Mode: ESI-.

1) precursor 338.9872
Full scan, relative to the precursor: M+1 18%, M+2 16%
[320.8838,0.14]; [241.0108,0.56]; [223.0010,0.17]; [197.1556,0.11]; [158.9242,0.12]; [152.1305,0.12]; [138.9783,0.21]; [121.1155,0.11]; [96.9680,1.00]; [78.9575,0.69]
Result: Composition C6H13O12P2-; not identified further. This scan alone may not settle the call. Some main peaks are unassigned, so the spectrum may be mixed. Elutes at 736 s. CE 35.

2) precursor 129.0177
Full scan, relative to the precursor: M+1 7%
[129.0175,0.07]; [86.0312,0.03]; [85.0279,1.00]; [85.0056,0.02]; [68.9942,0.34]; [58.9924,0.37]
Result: Best ion formula, uncertain: C5H5O4-. Elutes at 691 s. CE 35.

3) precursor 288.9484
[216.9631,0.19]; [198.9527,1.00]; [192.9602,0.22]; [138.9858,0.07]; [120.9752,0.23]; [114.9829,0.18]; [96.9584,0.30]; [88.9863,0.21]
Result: Likely inorganic or metal-containing ion. Estimated probability 0.80. Elutes at 622 s. CE 35.

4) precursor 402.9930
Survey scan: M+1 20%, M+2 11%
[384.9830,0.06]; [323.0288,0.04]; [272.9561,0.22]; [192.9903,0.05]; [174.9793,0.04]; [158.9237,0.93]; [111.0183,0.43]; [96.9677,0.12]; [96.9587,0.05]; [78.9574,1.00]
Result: Tentatively Uridine 5'-diphosphate, O=c1ccn(C2OC(COP(=O)(O)OP(=O)(O)O)C(O)C2O)c(=O)[nH]1 (C9H14N2O12P2, [M-H]-). Some main peaks are unassigned, so the spectrum may be mixed. Elutes at 632 s. CE 35.

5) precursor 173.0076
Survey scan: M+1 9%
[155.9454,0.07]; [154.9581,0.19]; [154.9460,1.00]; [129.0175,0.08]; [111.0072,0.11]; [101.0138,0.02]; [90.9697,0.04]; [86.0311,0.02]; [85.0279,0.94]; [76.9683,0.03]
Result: Composition C6H5O6-; not identified further. This scan alone may not settle the call. Some main peaks are unassigned, so the spectrum may be mixed. Elutes at 697 s. CE 35.

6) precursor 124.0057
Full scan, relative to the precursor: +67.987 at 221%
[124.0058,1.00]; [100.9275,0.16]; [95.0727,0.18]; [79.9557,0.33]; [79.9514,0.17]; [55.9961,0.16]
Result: Likely inorganic or metal-containing ion. Estimated probability 0.65. Elutes at 646 s. CE 35.

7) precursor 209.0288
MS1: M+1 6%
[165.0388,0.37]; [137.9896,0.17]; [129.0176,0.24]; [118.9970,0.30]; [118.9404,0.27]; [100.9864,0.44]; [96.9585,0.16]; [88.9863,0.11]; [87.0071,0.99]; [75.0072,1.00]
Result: Likely formula C6H10O8 ([M-H]-, ion C6H9O8-). Some main peaks are unassigned, so the spectrum may be mixed. Elutes at 619 s. CE 35.

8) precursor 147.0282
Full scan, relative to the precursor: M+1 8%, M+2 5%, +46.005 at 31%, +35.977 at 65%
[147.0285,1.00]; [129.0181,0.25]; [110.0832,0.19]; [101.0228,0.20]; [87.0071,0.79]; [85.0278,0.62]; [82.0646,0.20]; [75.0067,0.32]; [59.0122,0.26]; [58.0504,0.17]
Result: Composition C5H7O5-; not identified further. Some main peaks are unassigned, so the spectrum may be mixed. Elutes at 666 s. CE 35.

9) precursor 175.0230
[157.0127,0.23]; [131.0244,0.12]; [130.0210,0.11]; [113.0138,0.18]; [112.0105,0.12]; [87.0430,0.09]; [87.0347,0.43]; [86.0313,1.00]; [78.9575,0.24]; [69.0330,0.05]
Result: Best ion formula, uncertain: C6H7O6-. This spectrum alone may not be enough to confirm it. Some main peaks are unassigned, so the spectrum may be mixed. The spectrum may be mixed. Elutes at 649 s. CE 35.

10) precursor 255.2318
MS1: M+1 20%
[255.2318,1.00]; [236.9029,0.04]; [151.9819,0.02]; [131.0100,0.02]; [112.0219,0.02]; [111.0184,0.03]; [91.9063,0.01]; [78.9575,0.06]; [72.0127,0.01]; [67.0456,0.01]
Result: Best ion formula, uncertain: C16H31O2-. This scan alone may not settle the call. Elutes at 653 s. CE 35.

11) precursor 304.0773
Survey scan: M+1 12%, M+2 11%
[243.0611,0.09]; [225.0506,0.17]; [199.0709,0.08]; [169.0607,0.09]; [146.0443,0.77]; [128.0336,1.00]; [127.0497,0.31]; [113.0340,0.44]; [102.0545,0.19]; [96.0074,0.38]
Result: Likely formula C10H15N3O8 ([M-H]-, ion C10H14N3O8-). Elutes at 670 s. CE 35.

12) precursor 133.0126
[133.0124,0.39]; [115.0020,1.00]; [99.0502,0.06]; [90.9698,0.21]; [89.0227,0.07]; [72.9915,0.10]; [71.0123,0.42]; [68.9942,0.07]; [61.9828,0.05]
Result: Mass differences fit H2O to 115.0020. The spectrum may be mixed. Elutes at 683 s. CE 35.

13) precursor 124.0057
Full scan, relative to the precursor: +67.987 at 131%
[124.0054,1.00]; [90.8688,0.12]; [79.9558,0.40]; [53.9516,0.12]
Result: Likely inorganic or metal-containing ion. This scan alone may not settle the call. Estimated probability 0.78. Elutes at 669 s. CE 35.

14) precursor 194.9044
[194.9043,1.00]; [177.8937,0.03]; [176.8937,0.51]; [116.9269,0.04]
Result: Likely inorganic or metal-containing ion. Estimated probability 0.80. Elutes at 729 s. CE 35.

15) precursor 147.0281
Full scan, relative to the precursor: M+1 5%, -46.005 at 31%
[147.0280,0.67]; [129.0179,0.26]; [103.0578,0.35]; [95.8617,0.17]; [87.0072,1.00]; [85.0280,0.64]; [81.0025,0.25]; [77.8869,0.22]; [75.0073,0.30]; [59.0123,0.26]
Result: Mass differences fit H2O to 129.0179, C2H4O2 to 87.0072. Elutes at 616 s. CE 35.

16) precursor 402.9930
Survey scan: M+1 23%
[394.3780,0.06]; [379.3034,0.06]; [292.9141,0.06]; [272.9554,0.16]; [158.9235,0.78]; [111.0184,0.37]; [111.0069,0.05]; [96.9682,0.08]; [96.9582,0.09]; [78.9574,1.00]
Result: Composition C9H13N2O12P2-; not identified further. Some main peaks are unassigned, so the spectrum may be mixed. Elutes at 656 s. CE 35.

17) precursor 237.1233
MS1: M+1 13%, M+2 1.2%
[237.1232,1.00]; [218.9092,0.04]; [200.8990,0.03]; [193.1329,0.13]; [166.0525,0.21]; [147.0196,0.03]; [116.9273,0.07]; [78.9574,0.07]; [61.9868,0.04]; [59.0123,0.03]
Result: Best ion formula, uncertain: C12H17N2O3-. This scan alone may not settle the call. Elutes at 708 s. CE 35.

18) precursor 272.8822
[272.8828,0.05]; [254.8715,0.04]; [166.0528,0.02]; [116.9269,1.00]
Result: Likely inorganic or metal-containing ion. Estimated probability 0.80. Elutes at 732 s. CE 35.

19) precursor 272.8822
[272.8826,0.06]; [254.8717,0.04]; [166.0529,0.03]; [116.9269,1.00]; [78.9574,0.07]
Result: Likely inorganic or metal-containing ion. Estimated probability 0.80. Elutes at 708 s. CE 35.

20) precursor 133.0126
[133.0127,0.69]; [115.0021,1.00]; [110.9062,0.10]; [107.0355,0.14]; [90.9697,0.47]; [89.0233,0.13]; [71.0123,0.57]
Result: Mass differences fit H2O to 115.0021. The spectrum may be mixed. Elutes at 718 s. CE 35.

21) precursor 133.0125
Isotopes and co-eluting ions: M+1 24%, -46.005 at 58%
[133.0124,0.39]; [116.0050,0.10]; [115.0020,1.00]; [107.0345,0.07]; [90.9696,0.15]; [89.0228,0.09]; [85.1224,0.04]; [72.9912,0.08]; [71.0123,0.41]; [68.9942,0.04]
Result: Mass differences fit H2O to 115.0020. Elutes at 635 s. CE 35.

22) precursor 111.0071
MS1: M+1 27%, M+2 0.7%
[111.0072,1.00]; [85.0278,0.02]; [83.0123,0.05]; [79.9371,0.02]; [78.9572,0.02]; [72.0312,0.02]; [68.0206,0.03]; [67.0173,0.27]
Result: Mass differences fit CO to 83.0123, CO2 to 67.0173. Elutes at 646 s. CE 35.

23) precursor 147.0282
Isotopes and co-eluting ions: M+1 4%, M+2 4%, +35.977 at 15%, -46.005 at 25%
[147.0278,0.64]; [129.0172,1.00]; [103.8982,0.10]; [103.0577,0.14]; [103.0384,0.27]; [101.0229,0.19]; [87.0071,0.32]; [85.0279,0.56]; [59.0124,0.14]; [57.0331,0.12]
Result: Mass differences fit H2O to 129.0172, CO2 to 103.0384, CH2O2 to 101.0229, C2H4O2 to 87.0071. Elutes at 690 s. CE 35.

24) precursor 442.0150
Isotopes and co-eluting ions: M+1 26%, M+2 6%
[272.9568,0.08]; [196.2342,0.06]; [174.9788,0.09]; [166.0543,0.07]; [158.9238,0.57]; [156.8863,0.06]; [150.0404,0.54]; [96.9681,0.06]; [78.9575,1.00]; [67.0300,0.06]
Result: [M-H]- of C10H15N5O11P2, probably Guanosine diphosphate, Nc1nc(=O)c2ncn(C3OC(COP(=O)(O)OP(=O)(O)O)C(O)C3O)c2[nH]1. Some main peaks are unassigned, so the spectrum may be mixed. Elutes at 698 s. CE 35.

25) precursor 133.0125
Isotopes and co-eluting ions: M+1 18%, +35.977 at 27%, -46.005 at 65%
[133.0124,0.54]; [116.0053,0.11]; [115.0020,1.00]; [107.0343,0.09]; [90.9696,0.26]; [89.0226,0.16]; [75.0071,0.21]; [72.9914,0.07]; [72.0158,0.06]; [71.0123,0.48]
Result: Mass differences fit H2O to 115.0020, CO2 to 89.0226. Elutes at 659 s. CE 35.

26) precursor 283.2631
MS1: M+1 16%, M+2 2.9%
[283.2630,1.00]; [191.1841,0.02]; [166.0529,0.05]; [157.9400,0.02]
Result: Composition C18H35O2-; not identified further. Elutes at 726 s. CE 35.

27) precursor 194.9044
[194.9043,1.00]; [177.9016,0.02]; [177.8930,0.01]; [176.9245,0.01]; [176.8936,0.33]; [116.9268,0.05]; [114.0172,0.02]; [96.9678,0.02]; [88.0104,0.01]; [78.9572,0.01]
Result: Likely inorganic or metal-containing ion. Estimated probability 0.80. Elutes at 704 s. CE 35.

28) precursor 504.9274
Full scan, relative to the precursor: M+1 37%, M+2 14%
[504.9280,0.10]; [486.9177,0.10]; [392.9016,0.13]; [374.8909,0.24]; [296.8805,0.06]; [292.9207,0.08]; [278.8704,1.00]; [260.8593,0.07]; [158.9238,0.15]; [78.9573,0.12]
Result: Likely inorganic or metal-containing ion. Estimated probability 0.80. Elutes at 643 s. CE 35.

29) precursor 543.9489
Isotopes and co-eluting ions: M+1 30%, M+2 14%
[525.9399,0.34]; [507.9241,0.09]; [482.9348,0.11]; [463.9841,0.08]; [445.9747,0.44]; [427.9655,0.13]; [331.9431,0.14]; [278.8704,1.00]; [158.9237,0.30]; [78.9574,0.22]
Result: Likely inorganic or metal-containing ion. Estimated probability 0.80. Elutes at 708 s. CE 35.

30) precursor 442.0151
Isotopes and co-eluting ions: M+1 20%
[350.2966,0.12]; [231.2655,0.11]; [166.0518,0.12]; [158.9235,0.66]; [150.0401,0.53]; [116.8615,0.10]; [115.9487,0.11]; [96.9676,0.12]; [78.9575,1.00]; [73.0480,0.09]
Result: [M-H]- of C10H15N5O11P2, probably Guanosine diphosphate, Nc1nc(=O)c2ncn(C3OC(COP(=O)(O)OP(=O)(O)O)C(O)C3O)c2[nH]1. Some main peaks are unassigned, so the spectrum may be mixed. Elutes at 673 s. CE 35.

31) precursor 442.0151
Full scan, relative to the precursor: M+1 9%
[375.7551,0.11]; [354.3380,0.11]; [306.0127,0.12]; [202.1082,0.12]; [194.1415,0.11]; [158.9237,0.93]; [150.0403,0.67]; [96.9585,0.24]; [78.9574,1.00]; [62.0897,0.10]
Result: [M-H]- of C10H15N5O11P2, probably Guanosine diphosphate, Nc1nc(=O)c2ncn(C3OC(COP(=O)(O)OP(=O)(O)O)C(O)C3O)c2[nH]1. Some main peaks are unassigned, so the spectrum may be mixed. Elutes at 626 s. CE 35.

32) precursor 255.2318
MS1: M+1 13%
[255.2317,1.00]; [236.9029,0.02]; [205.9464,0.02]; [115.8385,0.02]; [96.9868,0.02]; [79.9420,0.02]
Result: Best ion formula, uncertain: C16H31O2-. Elutes at 746 s. CE 35.

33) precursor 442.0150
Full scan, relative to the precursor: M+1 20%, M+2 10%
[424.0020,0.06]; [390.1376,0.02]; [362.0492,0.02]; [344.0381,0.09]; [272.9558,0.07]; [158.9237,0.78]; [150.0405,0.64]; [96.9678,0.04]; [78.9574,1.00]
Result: [M-H]- of C10H15N5O11P2, probably Guanosine diphosphate, Nc1nc(=O)c2ncn(C3OC(COP(=O)(O)OP(=O)(O)O)C(O)C3O)c2[nH]1. Some main peaks are unassigned, so the spectrum may be mixed. Elutes at 649 s. CE 35.

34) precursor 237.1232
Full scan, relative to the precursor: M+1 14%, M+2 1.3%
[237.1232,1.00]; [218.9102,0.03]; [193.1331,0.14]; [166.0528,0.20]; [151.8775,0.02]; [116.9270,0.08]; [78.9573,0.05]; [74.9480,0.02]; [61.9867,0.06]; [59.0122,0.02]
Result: Best ion formula, uncertain: C12H17N2O3-. This scan alone may not settle the call. Elutes at 732 s. CE 35.

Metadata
Sample origin: Mus musculus
MS platform: Thermo Q Exactive Orbitrap
Sample metadata: genotype: wild type dam; treatment: 13C-glucose infusion of dam for 3 hours; material: fetal brain; health: normal pregnancy (euglycemic); time: embryonic day 12; chromatography: HILIC; SeQuant ZIC-HILIC (150 x 2.1mm,5um)
Data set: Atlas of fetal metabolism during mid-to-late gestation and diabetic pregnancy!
